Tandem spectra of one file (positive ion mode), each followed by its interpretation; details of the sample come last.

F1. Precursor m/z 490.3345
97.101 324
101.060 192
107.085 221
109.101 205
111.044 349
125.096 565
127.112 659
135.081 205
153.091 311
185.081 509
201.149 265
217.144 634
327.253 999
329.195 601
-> Best ion formula, uncertain: C23H49NNaO8+. This ion alone may not settle the call. Confidence 0.54. It comes off at 7.1 min.

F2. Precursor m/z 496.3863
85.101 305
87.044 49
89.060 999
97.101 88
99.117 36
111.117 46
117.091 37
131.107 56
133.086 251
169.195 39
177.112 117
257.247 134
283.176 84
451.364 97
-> Peaks explained: 257.247 C16H33O2+, 133.086 C6H13O3+, 89.060 C4H9O2+, 85.101 C6H13+. Ion C25H54NO8+, likely [M+NH4]+ of C25H50O8; structure open. Likely class: Carboxylic acids and derivatives. Confidence 0.74. It comes off at 7.1 min.
Possible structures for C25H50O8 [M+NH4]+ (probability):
CCCCCCCCCCCCOCCOCCOCCOCCOCCOCCOC=O (in silico) (0.16)
none of these (0.84)

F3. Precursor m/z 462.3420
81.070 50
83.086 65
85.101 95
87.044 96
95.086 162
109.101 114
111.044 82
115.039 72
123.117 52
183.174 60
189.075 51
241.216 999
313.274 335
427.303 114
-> Main product ions: 313.274 C19H37O3+, 241.216 C15H29O2+. Best ion formula, uncertain: C24H48NO7+. It comes off at 7.1 min.

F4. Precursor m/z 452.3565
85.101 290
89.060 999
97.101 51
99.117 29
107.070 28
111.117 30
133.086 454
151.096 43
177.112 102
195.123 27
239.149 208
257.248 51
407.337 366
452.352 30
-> Assigned ions: 407.337 C22H47O6+, 133.086 C6H13O3+, 89.060 C4H9O2+, 85.101 C6H13+. Ion C23H50NO7+, likely [M+NH4]+ of C23H46O7; structure open. Likely class: Carboxylic acids and derivatives. Confidence 0.75. It comes off at 7.2 min.

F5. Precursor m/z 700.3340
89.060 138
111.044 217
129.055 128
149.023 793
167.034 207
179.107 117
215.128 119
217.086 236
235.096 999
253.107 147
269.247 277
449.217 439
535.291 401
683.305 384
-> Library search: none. Tentative formulas, best first: C37H50NO12+, score 0.33. Precursor loses NH3 to 683.305. By mass alone: 129.055 C6H9O3+, 111.044 C6H7O2+, 89.060 C4H9O2+. It comes off at 7.2 min.

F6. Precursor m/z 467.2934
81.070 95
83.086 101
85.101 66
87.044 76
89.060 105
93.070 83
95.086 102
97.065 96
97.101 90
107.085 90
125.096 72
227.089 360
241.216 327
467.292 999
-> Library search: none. No confident formula. By mass alone: 97.065 C6H9O+, 95.086 C7H11+, 89.060 C4H9O2+, 83.086 C6H11+, 81.070 C6H9+. It comes off at 7.2 min.

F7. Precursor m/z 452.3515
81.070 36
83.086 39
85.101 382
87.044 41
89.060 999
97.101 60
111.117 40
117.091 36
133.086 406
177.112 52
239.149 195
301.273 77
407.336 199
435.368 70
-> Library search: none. No confident formula. By mass alone: 133.086 C6H13O3+, 97.101 C7H13+, 89.060 C4H9O2+, 85.101 C6H13+. It comes off at 7.2 min.

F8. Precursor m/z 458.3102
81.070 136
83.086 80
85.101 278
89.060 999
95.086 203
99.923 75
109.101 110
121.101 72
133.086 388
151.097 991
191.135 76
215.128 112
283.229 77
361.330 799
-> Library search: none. No confident formula. By mass alone: 133.086 C6H13O3+, 95.086 C7H11+, 89.060 C4H9O2+, 85.101 C6H13+, 81.070 C6H9+. It comes off at 7.2 min.

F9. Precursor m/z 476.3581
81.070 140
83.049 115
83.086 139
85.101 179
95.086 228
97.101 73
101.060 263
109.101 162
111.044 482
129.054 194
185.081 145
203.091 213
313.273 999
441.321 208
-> Main product ions: 313.273 C19H37O3+, 111.044 C6H7O2+. Best ion formula, uncertain: C25H50NO7+. It comes off at 7.2 min.

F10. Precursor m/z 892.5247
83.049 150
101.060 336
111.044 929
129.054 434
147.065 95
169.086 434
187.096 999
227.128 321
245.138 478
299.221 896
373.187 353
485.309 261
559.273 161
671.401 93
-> Peaks explained: 299.221 C17H31O4+, 187.096 C9H15O4+, 111.044 C6H7O2+. Ion C44H78NO17+, likely [M+NH4]+ of C44H74O17; structure open. Likely class: Carboxylic acids and derivatives. Confidence 0.86. It comes off at 7.2 min.

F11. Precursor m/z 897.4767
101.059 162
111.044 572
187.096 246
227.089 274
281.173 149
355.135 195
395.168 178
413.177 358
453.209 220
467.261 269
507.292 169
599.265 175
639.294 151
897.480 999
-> Ion C44H74NaO17+, likely [M+Na]+ of C44H74O17; structure open. Likely class: Carboxylic acids and derivatives. This ion alone may not settle the call. Confidence 0.78. It comes off at 7.2 min.

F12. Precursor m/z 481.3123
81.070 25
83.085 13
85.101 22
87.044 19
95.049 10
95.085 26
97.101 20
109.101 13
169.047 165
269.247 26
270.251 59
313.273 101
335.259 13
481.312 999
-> Best ion formula, uncertain: C25H46NaO7+. It comes off at 7.3 min.

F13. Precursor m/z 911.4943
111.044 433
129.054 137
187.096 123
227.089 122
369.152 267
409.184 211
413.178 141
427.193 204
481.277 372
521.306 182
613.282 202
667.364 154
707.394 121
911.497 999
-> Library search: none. No confident formula. By mass alone: 111.044 C6H7O2+. It comes off at 7.3 min.

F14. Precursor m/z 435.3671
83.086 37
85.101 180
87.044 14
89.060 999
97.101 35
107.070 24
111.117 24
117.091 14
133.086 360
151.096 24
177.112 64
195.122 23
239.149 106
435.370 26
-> Assigned ions: 239.149 C10H23O6+, 85.101 C6H13+. Tentatively CCCCCCCCCCCCCCOCCOCCOCCOCCOCCO or a related isomer (C24H50O6, [M+H]+). Likely class: Organooxygen compounds. Confidence 0.57. It comes off at 7.3 min.
Possible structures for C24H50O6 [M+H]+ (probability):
CCCCCCCCCCCCCCOCCOCCOCCOCCOCCO (0.57)
none of these (0.43)

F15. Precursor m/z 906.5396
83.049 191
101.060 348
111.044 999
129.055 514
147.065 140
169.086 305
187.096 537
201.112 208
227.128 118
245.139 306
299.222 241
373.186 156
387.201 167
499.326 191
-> Fragment formulas: 187.096 C9H15O4+, 111.044 C6H7O2+. Best ion formula, uncertain: C45H80NO17+. Confidence 0.64. It comes off at 7.3 min.

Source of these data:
Study organism: Homo sapiens
Instrument: Q Exactive
Setting: house
Material: surface swab
Extract: ethanol
Project: Homechem LCMS data
Accession: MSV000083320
